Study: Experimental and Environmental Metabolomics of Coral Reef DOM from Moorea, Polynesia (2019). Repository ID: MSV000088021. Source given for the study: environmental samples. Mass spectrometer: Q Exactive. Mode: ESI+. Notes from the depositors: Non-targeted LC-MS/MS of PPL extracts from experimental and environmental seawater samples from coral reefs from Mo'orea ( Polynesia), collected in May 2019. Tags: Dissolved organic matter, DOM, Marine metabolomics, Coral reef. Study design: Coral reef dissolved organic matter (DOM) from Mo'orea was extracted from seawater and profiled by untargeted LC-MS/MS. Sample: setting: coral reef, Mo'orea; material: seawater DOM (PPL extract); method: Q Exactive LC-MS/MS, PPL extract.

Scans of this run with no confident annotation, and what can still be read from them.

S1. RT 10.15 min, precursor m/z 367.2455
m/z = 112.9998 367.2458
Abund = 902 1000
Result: Tentative composition C19H36NaO5+. This scan alone may not settle the call.

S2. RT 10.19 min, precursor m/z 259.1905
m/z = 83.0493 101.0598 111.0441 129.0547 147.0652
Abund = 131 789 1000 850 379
annotation = [C5H7O+ (loss of C9H20O3)] [C5H9O2+ (loss of C9H18O2)] [C6H7O2+ (loss of C8H20O2)] [C6H9O3+ (loss of C8H18O)] [C6H11O4+ (loss of C8H16)]
Result: Likely Mono(2-ethylhexyl) adipate, CCCCC(CC)COC(=O)CCCCC(=O)O or a close isomer (C14H26O4, [M+H]+). Likely class: Fatty Acyls.
Structure candidates for C14H26O4 [M+H]+, most likely first: Mono(2-ethylhexyl) adipate, CCCCC(CC)COC(=O)CCCCC(=O)O 20%; Diisobutyl adipate, CC(C)COC(=O)CCCCC(=O)OCC(C)C 4%; not listed 76%

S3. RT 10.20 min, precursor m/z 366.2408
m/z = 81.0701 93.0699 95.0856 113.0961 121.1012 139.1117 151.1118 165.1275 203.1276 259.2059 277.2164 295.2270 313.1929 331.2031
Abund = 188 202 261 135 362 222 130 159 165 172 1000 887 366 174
annotation = [C6H9+] [C7H9+] [C7H11+] [C7H13O+] [C9H13+] [C9H15O+] [C10H15O+] [C11H17O+] - [C18H27O+ (loss of C4H6NNaO)] [C18H29O2+ (loss of C4H4NNa)] [C19H30NNa+•] - -
Result: Tentative composition C22H33NNaO2+. Another ion of the same compound would help confirm this.

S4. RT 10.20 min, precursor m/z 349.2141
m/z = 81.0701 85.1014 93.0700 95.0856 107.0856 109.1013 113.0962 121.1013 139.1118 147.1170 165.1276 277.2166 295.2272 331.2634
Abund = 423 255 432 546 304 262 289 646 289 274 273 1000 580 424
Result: Fragments with one fitting formula: 165.1276 C11H17O+, 147.1170 C11H15+, 139.1118 C9H15O+, 121.1013 C9H13+, 113.0962 C7H13O+, 109.1013 C8H13+, 107.0856 C8H11+, 95.0856 C7H11+, 93.0700 C7H9+, 85.1014 C6H13+, 81.0701 C6H9+. No formula scored well. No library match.

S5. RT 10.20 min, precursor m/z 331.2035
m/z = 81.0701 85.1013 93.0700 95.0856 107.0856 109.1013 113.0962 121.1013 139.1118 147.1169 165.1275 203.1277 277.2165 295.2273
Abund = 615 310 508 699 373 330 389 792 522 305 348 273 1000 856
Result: Precursor loses HCl to 295.2273. Fragments with one fitting formula: 165.1275 C11H17O+, 147.1169 C11H15+, 139.1118 C9H15O+, 121.1013 C9H13+, 113.0962 C7H13O+, 109.1013 C8H13+, 107.0856 C8H11+, 95.0856 C7H11+, 93.0700 C7H9+, 85.1013 C6H13+, 81.0701 C6H9+. No formula scored well. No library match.

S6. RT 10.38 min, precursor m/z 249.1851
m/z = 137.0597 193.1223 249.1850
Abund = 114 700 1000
annotation = [C8H9O2+ (loss of C8H16)] [C12H17O2+ (*c1cc(C(C)=O)cc(C(C)(C)C)c1O)] [C16H25O2+ precursor]
Result: [M+H]+ of C16H24O2, probably 3',5'-Bis(tert-butyl)-4'-hydroxyacetophenone, CC(=O)c1cc(C(C)(C)C)c(O)c(C(C)(C)C)c1.
Structure candidates for C16H24O2 [M+H]+, most likely first: 3',5'-Bis(tert-butyl)-4'-hydroxyacetophenone, CC(=O)c1cc(C(C)(C)C)c(O)c(C(C)(C)C)c1 86%; 1-(3,5-dibutyl-4-hydroxyphenyl)ethanone, CCCCc1cc(C(C)=O)cc(CCCC)c1O 4%; not listed 10%

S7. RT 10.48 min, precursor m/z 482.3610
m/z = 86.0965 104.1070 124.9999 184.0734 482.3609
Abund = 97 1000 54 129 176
annotation = [C5H12N+] [C5H14NO+] [C2H6O4P+] [C5H15NO4P+] [C24H53NO6P+ precursor]
Result: Likely the lipid LPC O-16:0 (C24H52NO6P, [M+H]+).

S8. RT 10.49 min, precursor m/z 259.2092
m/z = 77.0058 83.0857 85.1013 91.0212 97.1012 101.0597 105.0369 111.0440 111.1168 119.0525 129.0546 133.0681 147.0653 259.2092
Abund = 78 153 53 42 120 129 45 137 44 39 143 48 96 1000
annotation = [C2H5OS+ (loss of C13H26)] [C6H11+ (loss of C9H20OS)] [C6H13+ (loss of C9H18OS)] [C3H7OS+ (loss of C12H24)] [C7H13+ (loss of C8H18OS)] - [C4H9OS+ (loss of C11H22)] - [C8H15+ (loss of C7H16OS)] [C5H11OS+ (loss of C10H20)] - [C6H13OS+ (loss of C9H18)] - [C15H31OS+ precursor]
Result: C15H31OS+; most likely C15H30OS as [M+H]+. No structure assigned. This scan alone may not settle the call.

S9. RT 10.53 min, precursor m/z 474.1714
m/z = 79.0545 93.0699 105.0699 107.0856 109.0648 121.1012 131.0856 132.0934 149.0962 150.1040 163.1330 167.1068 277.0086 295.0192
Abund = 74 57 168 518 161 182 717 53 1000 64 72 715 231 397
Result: Fragments with one fitting formula: 167.1068 C10H15O2+, 163.1330 C8H19O3+, 149.0962 C10H13O+, 131.0856 C10H11+, 121.1012 C9H13+, 109.0648 C7H9O+, 107.0856 C8H11+, 105.0699 C8H9+, 93.0699 C7H9+, 79.0545 C6H7+. No formula scored well. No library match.

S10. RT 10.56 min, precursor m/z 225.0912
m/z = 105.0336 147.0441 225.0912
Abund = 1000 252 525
annotation = [C7H5O+ benzoyl] [C9H7O2+ (*C(=O)CC(=O)c1ccccc1)] [C15H13O2+ precursor]
Result: [M+H]+ of C15H12O2, probably Dibenzoylmethane, O=C(CC(=O)c1ccccc1)c1ccccc1.
Structure candidates for C15H12O2 [M+H]+, most likely first: Dibenzoylmethane, O=C(CC(=O)c1ccccc1)c1ccccc1 77%; not listed 23%

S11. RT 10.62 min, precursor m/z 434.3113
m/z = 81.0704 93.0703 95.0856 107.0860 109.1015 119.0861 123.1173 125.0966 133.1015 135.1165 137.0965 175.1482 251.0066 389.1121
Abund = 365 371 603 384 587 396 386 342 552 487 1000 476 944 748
annotation = [C6H9+] [C7H9+] [C7H11+] [C8H11+] [C8H13+] [C9H11+] [C9H15+] [C8H13O+] [C10H13+] [C10H15+] [C9H13O+] [C13H19+] - -
Result: C22H44NO7+; most likely C22H40O7 as [M+NH4]+. No structure assigned. This scan alone may not settle the call.

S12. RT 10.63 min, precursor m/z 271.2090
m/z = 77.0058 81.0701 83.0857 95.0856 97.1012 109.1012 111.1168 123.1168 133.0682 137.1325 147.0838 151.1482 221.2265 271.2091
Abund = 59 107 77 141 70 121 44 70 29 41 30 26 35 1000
annotation = [C2H5OS+ (loss of C14H26)] [C6H9+ (loss of C10H22OS)] [C6H11+ (loss of C10H20OS)] [C7H11+ (loss of C9H20OS)] [C7H13+ (loss of C9H18OS)] [C8H13+ (loss of C8H18OS)] [C8H15+ (loss of C8H16OS)] [C9H15+ (loss of C7H16OS)] [C6H13OS+ (loss of C10H18)] [C10H17+ (loss of C6H14OS)] [C7H15OS+ (loss of C9H16)] [C11H19+ (loss of C5H12OS)] [C16H29+ (loss of H2OS)] [C16H31OS+ precursor]
Result: C16H31OS+; most likely C16H30OS as [M+H]+. No structure assigned.

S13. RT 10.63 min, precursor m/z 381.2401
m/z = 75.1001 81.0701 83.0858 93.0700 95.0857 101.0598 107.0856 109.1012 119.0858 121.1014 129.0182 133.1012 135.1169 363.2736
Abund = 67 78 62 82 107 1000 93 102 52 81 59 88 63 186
annotation = - [C6H9+] [C6H11+] [C7H9+] [C7H11+] [C5H9O2+] [C8H11+] [C8H13+] [C9H11+] [C9H13+] - [C10H13+] [C10H15+] -
Result: Tentatively Tri(butoxyethyl)phosphate, CCCCOCCOP(=O)(OCCOCCCC)OCCOCCCC or a related isomer (C18H39O7P, [M+H-H2O]+). Another ion of the same compound would help confirm this.

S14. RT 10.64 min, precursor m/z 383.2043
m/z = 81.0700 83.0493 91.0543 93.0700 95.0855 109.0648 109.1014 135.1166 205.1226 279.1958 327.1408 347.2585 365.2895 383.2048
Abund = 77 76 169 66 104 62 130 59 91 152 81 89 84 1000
annotation = [C6H9+] [C5H7O+] [C7H7+] [C7H9+] [C7H11+] [C7H9O+] [C8H13+] [C10H15+] [C13H17O2+ (loss of C5H15NaO5)] [C17H27O3+ (loss of CH5NaO4)] [C14H24NaO7+ (loss of C4H8)] - - [C18H32NaO7+ precursor]
Result: Tentatively Tributyl citrate, CCCCOC(=O)CC(O)(CC(=O)OCCCC)C(=O)OCCCC or a related isomer (C18H32O7, [M+Na]+). This scan alone may not settle the call.
Structure candidates for C18H32O7 [M+Na]+, most likely first: Tributyl citrate, CCCCOC(=O)CC(O)(CC(=O)OCCCC)C(=O)OCCCC 10%; not listed 90%

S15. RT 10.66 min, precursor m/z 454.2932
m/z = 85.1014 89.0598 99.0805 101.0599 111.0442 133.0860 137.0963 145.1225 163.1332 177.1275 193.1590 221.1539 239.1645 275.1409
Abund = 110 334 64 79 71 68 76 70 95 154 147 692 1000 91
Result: Ranked ion formulas (unconfirmed): C21H45NO7P+ (96% of fragment height). If right, neutral C21H44NO7P, [M+H]+. Under C21H45NO7P+: fragment formulas: 239.1645 C14H23O3+, 221.1539 C14H21O2+, 193.1590 C13H21O+, 177.1275 C12H17O+, 163.1332 C8H19O3+, 145.1225 C8H17O2+, 137.0963 C9H13O+, 133.0860 C6H13O3+, 111.0442 C6H7O2+, 101.0599 C5H9O2+, 99.0805 C6H11O+, 89.0598 C4H9O2+, 85.1014 C6H13+. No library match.

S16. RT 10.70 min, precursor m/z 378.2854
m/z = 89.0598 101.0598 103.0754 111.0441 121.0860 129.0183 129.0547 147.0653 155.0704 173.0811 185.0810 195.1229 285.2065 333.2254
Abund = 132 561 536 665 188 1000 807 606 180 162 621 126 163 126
annotation = [C4H9O2+] [C5H9O2+] [C5H11O2+] [C6H7O2+] [C5H13O3+] [C5H5O4+] [C6H9O3+] [C6H11O4+] [C8H11O3+] [C8H13O4+] [C9H13O4+ (loss of C10H27NO2)] [C8H19O5+ (loss of C11H21NO)] [C16H29O4+ (loss of C3H11NO2)] -
Result: Tentatively 6-O-(2-butoxyethyl) 1-O-(3-butoxypropyl) hexanedioate, CCCCOCCCOC(=O)CCCCC(=O)OCCOCCCC or a related isomer (C19H36O6, [M+NH4]+).

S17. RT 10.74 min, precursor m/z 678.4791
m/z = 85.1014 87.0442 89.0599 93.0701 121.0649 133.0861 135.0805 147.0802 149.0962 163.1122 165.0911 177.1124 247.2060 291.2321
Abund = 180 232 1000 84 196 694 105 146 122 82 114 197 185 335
annotation = [C6H13+] [C4H7O2+] [C4H9O2+] [C7H9+] [C8H9O+] [C6H13O3+] [C9H11O+] [C10H11O+] [C10H13O+] [C11H15O+] [C10H13O2+] [C8H17O4+] [C17H27O+] [C19H31O2+]
Result: Tentatively CCCCCCCCCc1ccc(OCCOCCOCCOCCOCCOCCOCCOCCOCCOCCO)cc1 or a related isomer (C35H64O11, [M+NH4]+).
Structure candidates for C35H64O11 [M+NH4]+, most likely first: CCCCCCCCCc1ccc(OCCOCCOCCOCCOCCOCCOCCOCCOCCOCCO)cc1 18%; CCCCCCC(C)(C)c1ccc(OCCOCCOCCOCCOCCOCCOCCOCCOCCOCCO)cc1 14%; CC(C)CC(C)CC(C)c1ccc(OCCOCCOCCOCCOCCOCCOCCOCCOCCOCCO)cc1 6%; not listed 62%

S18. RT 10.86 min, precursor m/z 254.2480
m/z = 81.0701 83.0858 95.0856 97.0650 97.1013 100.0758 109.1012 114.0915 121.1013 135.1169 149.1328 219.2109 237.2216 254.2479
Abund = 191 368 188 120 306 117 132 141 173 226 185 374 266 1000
annotation = [C6H9+ (loss of C10H23NO)] [C6H11+ (loss of C10H21NO)] [C7H11+ (loss of C9H21NO)] [C6H9O+ (loss of C10H23N)] [C7H13+ (loss of C9H19NO)] [C5H10NO+ (loss of C11H22)] [C8H13+ (loss of C8H19NO)] [C6H12NO+ (loss of C10H20)] [C9H13+ (loss of C7H19NO)] [C10H15+ (loss of C6H17NO)] - [C16H27+ (loss of H2O + NH3)] [C16H29O+ (loss of NH3)] [C16H32NO+ precursor]
Result: C16H32NO+; most likely C16H31NO as [M+H]+. No structure assigned.

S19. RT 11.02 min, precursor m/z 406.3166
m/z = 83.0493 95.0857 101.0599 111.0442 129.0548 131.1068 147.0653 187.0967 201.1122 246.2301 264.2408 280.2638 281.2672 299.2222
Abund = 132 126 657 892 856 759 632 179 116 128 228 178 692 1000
annotation = [C5H7O+] [C7H11+] [C5H9O2+] [C6H7O2+] [C6H9O3+] [C7H15O2+] [C6H11O4+] [C9H15O4+] [C10H17O4+] - - [C18H34NO+ (loss of C3H10O5)] - -
Result: C21H44NO6+; most likely C21H40O6 as [M+NH4]+. No structure assigned.

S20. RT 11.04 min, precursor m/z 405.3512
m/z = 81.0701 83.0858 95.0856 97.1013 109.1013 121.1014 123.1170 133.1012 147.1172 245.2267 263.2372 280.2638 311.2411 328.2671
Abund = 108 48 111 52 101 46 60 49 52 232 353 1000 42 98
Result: Fragments with one fitting formula: 147.1172 C11H15+, 123.1170 C9H15+, 109.1013 C8H13+, 97.1013 C7H13+, 95.0856 C7H11+, 81.0701 C6H9+. No formula scored well. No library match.

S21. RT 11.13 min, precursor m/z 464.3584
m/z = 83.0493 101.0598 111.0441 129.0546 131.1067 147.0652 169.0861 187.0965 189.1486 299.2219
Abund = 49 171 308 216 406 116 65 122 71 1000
annotation = [C5H7O+] [C5H9O2+] [C6H7O2+] [C6H9O3+] [C7H15O2+] [C6H11O4+] [C9H13O3+] [C9H15O4+] [C10H21O3+] -
Result: C24H50NO7+; most likely C24H46O7 as [M+NH4]+. No structure assigned. This scan alone may not settle the call.

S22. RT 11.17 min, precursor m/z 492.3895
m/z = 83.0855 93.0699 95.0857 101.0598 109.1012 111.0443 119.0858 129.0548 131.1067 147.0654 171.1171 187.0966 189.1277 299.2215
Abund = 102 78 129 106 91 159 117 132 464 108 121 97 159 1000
annotation = [C6H11+] [C7H9+] [C7H11+] [C5H9O2+] [C8H13+] [C6H7O2+] [C9H11+] [C6H9O3+] [C7H15O2+] [C6H11O4+] [C13H15+] [C9H15O4+] [C13H17O+] -
Result: Tentative composition C26H54NO7+. Another ion of the same compound would help confirm this.

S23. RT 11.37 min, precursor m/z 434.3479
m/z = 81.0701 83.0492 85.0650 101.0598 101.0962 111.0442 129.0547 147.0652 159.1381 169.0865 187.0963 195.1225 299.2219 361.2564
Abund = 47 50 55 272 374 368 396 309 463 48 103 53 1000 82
annotation = [C6H9+] [C5H7O+] [C5H9O+] [C5H9O2+] [C6H13O+] [C6H7O2+] [C6H9O3+] [C6H11O4+] [C9H19O2+] [C9H13O3+] [C9H15O4+] [C8H19O5+] - -
Result: Tentative composition C23H48NO6+.

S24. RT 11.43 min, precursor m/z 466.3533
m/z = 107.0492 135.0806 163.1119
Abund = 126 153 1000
annotation = [C7H7O+] [C9H11O+] [C11H15O+]
Result: Tentative composition C27H48NO5+.

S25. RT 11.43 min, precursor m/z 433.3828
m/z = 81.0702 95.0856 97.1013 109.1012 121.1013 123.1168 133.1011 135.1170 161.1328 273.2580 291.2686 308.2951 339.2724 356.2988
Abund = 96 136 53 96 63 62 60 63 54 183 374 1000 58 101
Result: Fragments with one fitting formula: 161.1328 C12H17+, 135.1170 C10H15+, 133.1011 C10H13+, 123.1168 C9H15+, 121.1013 C9H13+, 109.1012 C8H13+, 97.1013 C7H13+, 95.0856 C7H11+, 81.0702 C6H9+. No formula scored well. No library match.

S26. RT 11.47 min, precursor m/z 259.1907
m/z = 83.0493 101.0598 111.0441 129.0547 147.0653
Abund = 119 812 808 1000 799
annotation = [C5H7O+ (loss of C9H20O3)] [C5H9O2+ (loss of C9H18O2)] [C6H7O2+ (loss of C8H20O2)] [C6H9O3+ (loss of C8H18O)] [C6H11O4+ (loss of C8H16)]
Result: Likely Mono(2-ethylhexyl) adipate, CCCCC(CC)COC(=O)CCCCC(=O)O or a close isomer (C14H26O4, [M+H]+).
Structure candidates for C14H26O4 [M+H]+, most likely first: Mono(2-ethylhexyl) adipate, CCCCC(CC)COC(=O)CCCCC(=O)O 31%; Diisobutyl adipate, CC(C)COC(=O)CCCCC(=O)OCC(C)C 4%; not listed 65%

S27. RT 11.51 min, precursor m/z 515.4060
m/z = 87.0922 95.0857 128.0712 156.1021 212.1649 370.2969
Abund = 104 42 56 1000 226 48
annotation = [C4H11N2+] [C7H11+] [C6H10NO2+] [C8H14NO2+] [C12H22NO2+] -
Result: Tentative composition C28H55N2O6+.

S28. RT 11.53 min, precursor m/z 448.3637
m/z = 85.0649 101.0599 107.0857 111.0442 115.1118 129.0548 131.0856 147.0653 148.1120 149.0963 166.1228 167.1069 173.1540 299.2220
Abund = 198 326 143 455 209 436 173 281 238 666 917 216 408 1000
annotation = [C5H9O+] [C5H9O2+] [C8H11+] [C6H7O2+] [C7H15O+] [C6H9O3+] [C10H11+] [C6H11O4+] - [C10H13O+] [C10H16NO+] [C10H15O2+] [C10H21O2+] -
Result: Tentative composition C24H50NO6+. This scan alone may not settle the call.

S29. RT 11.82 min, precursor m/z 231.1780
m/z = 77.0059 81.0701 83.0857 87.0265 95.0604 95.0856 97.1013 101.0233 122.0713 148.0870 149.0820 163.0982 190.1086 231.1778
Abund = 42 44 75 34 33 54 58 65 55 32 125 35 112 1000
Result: The ion is C13H27OS+. This scan alone may not settle the call.
